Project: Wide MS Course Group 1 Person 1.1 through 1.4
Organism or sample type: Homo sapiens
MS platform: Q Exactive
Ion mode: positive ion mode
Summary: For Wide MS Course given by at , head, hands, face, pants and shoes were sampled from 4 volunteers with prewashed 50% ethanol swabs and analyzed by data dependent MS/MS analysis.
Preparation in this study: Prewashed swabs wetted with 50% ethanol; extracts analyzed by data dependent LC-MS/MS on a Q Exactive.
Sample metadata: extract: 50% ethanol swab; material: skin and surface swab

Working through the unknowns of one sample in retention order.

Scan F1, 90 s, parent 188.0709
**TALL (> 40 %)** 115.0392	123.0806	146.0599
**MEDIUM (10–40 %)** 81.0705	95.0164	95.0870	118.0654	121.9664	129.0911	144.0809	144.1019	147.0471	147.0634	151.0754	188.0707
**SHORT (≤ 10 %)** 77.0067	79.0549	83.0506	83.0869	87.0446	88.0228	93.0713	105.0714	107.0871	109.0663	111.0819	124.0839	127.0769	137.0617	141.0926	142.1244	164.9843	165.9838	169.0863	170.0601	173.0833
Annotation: The ion is C11H10NO2+. Much of the strong signal is not assigned to this ion.

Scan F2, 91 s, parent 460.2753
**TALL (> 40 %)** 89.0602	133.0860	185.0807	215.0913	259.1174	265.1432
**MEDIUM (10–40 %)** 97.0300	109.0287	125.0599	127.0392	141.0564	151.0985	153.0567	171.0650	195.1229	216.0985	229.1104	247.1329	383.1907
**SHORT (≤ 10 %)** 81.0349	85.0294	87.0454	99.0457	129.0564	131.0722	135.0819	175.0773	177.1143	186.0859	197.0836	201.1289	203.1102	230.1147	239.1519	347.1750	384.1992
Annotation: Small ions: 133.0860 C6H13O3+, 127.0392 C6H7O3+, 125.0599 C7H9O2+, 109.0287 C6H5O2+, 89.0602 C4H9O2+. Commonly read as 133.0860 (polyethylene glycol unit), 89.0602 (polyethylene glycol unit), though other structures fit. No formula scored well. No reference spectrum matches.

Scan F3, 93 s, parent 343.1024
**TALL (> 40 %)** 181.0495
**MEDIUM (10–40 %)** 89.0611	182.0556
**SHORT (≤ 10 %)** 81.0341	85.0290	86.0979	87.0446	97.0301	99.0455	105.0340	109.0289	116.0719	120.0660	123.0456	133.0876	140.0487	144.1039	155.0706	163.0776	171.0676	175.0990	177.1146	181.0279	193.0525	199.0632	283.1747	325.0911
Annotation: The ion is C15H19O9+. A better scan would help confirm this.
Possible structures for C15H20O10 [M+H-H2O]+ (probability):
  COc1cc(C(=O)OCC2OC(O)C(O)C(O)C2O)cc(OC)c1O (0.30)
  Benzoic acid + 1O, 2MeO, O-Hex, COc1cc(C(=O)OC2OC(CO)C(O)C(O)C2O)cc(OC)c1O (0.16)
  Glucosyringic acid, COc1cc(C(=O)O)cc(OC)c1OC1OC(CO)C(O)C(O)C1O (0.06)
  not listed (0.48)
Fragment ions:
  325.0911 = C15H17O8+ (H2O lost)
  181.0495 = C9H9O4+ (C6H10O5 lost)
  155.0706 = C8H11O3+ (C7H8O6 lost)
  109.0289 = C6H5O2+
  105.0340 = C7H5O+
  87.0446 = C4H7O2+
  85.0290 = C4H5O2+
  81.0341 = C5H5O+

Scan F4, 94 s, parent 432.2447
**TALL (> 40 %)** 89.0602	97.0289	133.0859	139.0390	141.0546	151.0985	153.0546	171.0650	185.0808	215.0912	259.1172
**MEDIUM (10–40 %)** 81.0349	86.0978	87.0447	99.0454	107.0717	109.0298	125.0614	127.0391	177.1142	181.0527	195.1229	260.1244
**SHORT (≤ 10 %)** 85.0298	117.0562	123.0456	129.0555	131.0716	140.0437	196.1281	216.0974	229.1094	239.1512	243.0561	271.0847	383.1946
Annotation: Tentative composition C17H38NO11+. Another ion of the same compound would help confirm this.
Fragment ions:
  215.0912 = C10H15O5+
  195.1229 = C8H19O5+
  185.0808 = C9H13O4+
  181.0527 = C12H7NO+•
  177.1142 = C11H15NO+•
  171.0650 = C8H11O4+
  153.0546 = C8H9O3+
  151.0985 = C9H13NO+•
  141.0546 = C7H9O3+
  139.0390 = C7H7O3+
  133.0859 = C6H13O3+
  129.0555 = C6H9O3+
  127.0391 = C6H7O3+
  97.0289 = C5H5O2+
  89.0602 = C4H9O2+
  87.0447 = C4H7O2+

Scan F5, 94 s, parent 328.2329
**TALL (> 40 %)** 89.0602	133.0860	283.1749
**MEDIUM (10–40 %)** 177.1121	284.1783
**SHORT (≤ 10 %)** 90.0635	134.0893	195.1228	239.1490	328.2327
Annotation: Tentatively CCOCCOCCOCCOCCOCCOCCO (C14H30O7, [M+NH4]+).
Possible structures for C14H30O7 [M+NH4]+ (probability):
  CCOCCOCCOCCOCCOCCOCCO (0.62)
  not listed (0.38)
Fragment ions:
  328.2327 = C14H34NO7+ (precursor)
  283.1749 = C12H27O7+ (C2H7N lost)
  195.1228 = C8H19O5+ (C6H15NO2 lost)
  177.1121 = C8H17O4+ (C6H17NO3 lost)
  133.0860 = C6H13O3+ (C8H21NO4 lost)
  89.0602 = C4H9O2+

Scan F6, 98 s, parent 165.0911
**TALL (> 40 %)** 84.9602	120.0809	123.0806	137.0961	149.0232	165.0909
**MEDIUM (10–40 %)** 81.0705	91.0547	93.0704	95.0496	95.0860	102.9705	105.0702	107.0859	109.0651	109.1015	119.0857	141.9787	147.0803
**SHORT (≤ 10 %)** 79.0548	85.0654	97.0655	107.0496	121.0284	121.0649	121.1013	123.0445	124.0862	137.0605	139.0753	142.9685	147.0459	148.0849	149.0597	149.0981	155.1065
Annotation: Mass differences fit H2O to 147.0803, CO to 137.0961, C2H2O to 123.0806, CH2O2 to 119.0857. Small ions: 137.0605 C8H9O2+, 123.0806 C8H11O+, 123.0445 C7H7O2+, 121.1013 C9H13+, 121.0649 C8H9O+, 120.0809 C8H10N+, 119.0857 C9H11+, 109.1015 C8H13+, 109.0651 C7H9O+, 107.0859 C8H11+, 107.0496 C7H7O+, 105.0702 C8H9+, 97.0655 C6H9O+, 95.0860 C7H11+, 95.0496 C6H7O+, 93.0704 C7H9+, 91.0547 C7H7+, 85.0654 C5H9O+, 81.0705 C6H9+, 79.0548 C6H7+. Commonly read as 120.0809 (phenylalanine immonium), though other structures fit. No formula scored well. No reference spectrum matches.

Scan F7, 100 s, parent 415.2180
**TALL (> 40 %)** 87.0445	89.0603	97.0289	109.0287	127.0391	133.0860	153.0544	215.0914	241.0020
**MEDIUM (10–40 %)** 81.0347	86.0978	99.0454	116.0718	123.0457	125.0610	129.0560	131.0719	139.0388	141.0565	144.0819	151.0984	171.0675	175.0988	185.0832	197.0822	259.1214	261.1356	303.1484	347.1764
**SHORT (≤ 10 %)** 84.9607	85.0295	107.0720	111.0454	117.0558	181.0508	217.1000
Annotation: Small ions: 133.0860 C6H13O3+, 127.0391 C6H7O3+, 109.0287 C6H5O2+, 97.0289 C5H5O2+, 89.0603 C4H9O2+, 87.0445 C4H7O2+. Commonly read as 133.0860 (polyethylene glycol unit), 89.0603 (polyethylene glycol unit), though other structures fit. No formula scored well. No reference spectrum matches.

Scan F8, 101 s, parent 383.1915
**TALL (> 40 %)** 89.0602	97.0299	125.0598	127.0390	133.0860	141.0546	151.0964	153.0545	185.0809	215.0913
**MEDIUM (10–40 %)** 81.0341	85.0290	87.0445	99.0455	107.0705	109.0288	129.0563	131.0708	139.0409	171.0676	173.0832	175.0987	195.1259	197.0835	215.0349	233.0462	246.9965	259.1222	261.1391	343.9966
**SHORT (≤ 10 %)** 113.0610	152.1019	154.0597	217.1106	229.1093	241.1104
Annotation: Likely formula C16H30O10 ([M+H]+, ion C16H31O10+).
Fragment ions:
  185.0809 = C9H13O4+ (C7H18O6 lost)
  153.0545 = C8H9O3+
  151.0964 = C6H15O4+
  141.0546 = C7H9O3+
  133.0860 = C6H13O3+
  131.0708 = C6H11O3+
  127.0390 = C6H7O3+
  125.0598 = C7H9O2+
  109.0288 = C6H5O2+
  107.0705 = C4H11O3+
  89.0602 = C4H9O2+
  87.0445 = C4H7O2+
  85.0290 = C4H5O2+
  81.0341 = C5H5O+

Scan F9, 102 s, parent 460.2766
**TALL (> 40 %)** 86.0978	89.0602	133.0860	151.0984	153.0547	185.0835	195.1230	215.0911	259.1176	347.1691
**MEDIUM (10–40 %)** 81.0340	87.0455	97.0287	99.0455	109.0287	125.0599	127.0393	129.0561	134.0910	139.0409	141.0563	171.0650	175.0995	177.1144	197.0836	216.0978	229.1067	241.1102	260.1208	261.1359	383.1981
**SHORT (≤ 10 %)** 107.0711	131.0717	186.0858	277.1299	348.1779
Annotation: Likely formula C20H37N5O7 ([M+H]+, ion C20H38N5O7+). A better scan would help confirm this.
Fragment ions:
  348.1779 = C14H26N3O7+ (C6H12N2 lost)
  347.1691 = C14H25N3O7+•
  277.1299 = C12H21O7+ (C8H17N5 lost)
  259.1176 = C12H19O6+
  241.1102 = C15H15NO2+•
  229.1067 = C11H17O5+
  216.0978 = C8H14N3O4+
  215.0911 = C10H15O5+
  197.0836 = C13H11NO+•
  195.1230 = C8H19O5+
  185.0835 = C12H11NO+•
  177.1144 = C9H13N4+
  175.0995 = C11H13NO+•
  171.0650 = C8H11O4+
  153.0547 = C8H9O3+
  151.0984 = C7H11N4+
  133.0860 = C6H13O3+
  127.0393 = C6H7O3+
  125.0599 = C7H9O2+
  109.0287 = C6H5O2+
  107.0711 = C4H11O3+
  97.0287 = C5H5O2+
  89.0602 = C4H9O2+
  81.0340 = C5H5O+

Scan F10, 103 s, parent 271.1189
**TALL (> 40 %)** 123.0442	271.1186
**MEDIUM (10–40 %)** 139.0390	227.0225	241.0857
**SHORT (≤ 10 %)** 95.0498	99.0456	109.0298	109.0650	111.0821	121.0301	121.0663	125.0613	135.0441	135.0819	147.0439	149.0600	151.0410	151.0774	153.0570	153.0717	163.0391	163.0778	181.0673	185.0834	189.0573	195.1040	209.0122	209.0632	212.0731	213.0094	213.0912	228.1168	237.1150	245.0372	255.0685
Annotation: Small ions: 139.0390 C7H7O3+, 123.0442 C7H7O2+, 95.0498 C6H7O+. Formula candidates: C14H15N4O2+, score 0.27. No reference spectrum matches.

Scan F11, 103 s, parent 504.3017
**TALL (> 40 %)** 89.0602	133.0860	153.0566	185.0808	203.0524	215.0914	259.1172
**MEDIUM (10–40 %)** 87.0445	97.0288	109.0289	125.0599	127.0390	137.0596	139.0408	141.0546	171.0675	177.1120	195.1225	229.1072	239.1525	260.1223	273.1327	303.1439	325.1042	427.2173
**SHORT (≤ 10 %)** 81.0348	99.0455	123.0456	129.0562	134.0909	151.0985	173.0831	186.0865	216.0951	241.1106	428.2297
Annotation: Tentative composition C21H46NO12+.
Fragment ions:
  427.2173 = C18H35O11+ (C3H11NO lost)
  273.1327 = C13H21O6+
  259.1172 = C12H19O6+
  239.1525 = C13H21NO3+•
  229.1072 = C11H17O5+
  215.0914 = C10H15O5+
  195.1225 = C8H19O5+
  185.0808 = C9H13O4+
  177.1120 = C8H17O4+
  171.0675 = C11H9NO+•
  153.0566 = C11H7N+•
  141.0546 = C7H9O3+
  137.0596 = C8H9O2+
  133.0860 = C6H13O3+
  127.0390 = C6H7O3+
  125.0599 = C7H9O2+
  109.0289 = C6H5O2+
  97.0288 = C5H5O2+
  89.0602 = C4H9O2+
  87.0445 = C4H7O2+

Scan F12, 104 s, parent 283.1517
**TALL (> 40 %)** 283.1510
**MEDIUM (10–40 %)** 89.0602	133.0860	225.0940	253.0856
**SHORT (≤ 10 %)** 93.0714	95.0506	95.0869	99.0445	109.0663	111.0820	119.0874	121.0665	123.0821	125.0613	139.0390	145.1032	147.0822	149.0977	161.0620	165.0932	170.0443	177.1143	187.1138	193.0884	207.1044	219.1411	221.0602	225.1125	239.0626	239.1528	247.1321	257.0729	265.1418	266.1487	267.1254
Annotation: Tentative composition C13H24NaO5+.
Fragment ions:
  283.1510 = C13H24NaO5+ (precursor)
  265.1418 = C13H22NaO4+ (H2O lost)
  139.0390 = C7H7O3+ (C6H17NaO2 lost)
  133.0860 = C6H13O3+ (C7H11NaO2 lost)
  99.0445 = C5H7O2+ (C8H17NaO3 lost)
  89.0602 = C4H9O2+ (C9H15NaO3 lost)

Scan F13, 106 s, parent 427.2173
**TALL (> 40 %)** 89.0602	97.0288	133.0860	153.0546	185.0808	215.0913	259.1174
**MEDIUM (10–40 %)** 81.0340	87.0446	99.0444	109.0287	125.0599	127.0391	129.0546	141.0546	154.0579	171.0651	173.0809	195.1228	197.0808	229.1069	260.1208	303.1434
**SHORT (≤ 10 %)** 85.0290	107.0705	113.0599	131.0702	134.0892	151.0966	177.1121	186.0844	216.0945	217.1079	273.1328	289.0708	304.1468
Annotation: Likely formula C18H34O11 ([M+H]+, ion C18H35O11+).
Fragment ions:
  229.1069 = C11H17O5+ (C7H18O6 lost)
  217.1079 = C10H17O5+
  215.0913 = C10H15O5+
  197.0808 = C10H13O4+
  195.1228 = C8H19O5+
  185.0808 = C9H13O4+
  177.1121 = C8H17O4+
  173.0809 = C8H13O4+
  171.0651 = C8H11O4+
  153.0546 = C8H9O3+
  151.0966 = C6H15O4+
  141.0546 = C7H9O3+
  133.0860 = C6H13O3+
  131.0702 = C6H11O3+
  129.0546 = C6H9O3+
  127.0391 = C6H7O3+
  125.0599 = C7H9O2+
  113.0599 = C6H9O2+
  109.0287 = C6H5O2+
  107.0705 = C4H11O3+
  99.0444 = C5H7O2+
  97.0288 = C5H5O2+
  89.0602 = C4H9O2+
  87.0446 = C4H7O2+
  85.0290 = C4H5O2+
  81.0340 = C5H5O+

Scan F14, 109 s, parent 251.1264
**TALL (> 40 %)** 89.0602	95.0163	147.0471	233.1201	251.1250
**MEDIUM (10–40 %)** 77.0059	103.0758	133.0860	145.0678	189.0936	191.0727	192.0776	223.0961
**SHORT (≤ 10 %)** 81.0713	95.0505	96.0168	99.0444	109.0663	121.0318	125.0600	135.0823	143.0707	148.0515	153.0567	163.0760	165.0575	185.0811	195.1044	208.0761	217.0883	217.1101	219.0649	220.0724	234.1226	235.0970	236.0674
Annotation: Tentative composition C12H20NaO4+. A better scan would help confirm this. Much of the strong signal is not assigned to this ion.

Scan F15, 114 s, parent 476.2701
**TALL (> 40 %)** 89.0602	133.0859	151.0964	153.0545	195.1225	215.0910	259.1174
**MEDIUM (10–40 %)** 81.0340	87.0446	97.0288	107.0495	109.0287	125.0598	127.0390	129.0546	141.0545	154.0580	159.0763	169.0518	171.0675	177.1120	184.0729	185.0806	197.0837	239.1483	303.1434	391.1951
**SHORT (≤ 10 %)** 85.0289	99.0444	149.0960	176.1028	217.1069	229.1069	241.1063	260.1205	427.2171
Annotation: Small ions: 159.0763 C6H11N2O3+, 133.0859 C6H13O3+, 129.0546 C6H9O3+, 127.0390 C6H7O3+, 125.0598 C7H9O2+, 109.0287 C6H5O2+, 107.0495 C7H7O+, 99.0444 C5H7O2+, 97.0288 C5H5O2+, 89.0602 C4H9O2+, 87.0446 C4H7O2+, 85.0289 C4H5O2+, 81.0340 C5H5O+. Commonly read as 133.0859 (polyethylene glycol unit), 89.0602 (polyethylene glycol unit), though other structures fit. No formula scored well. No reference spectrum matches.
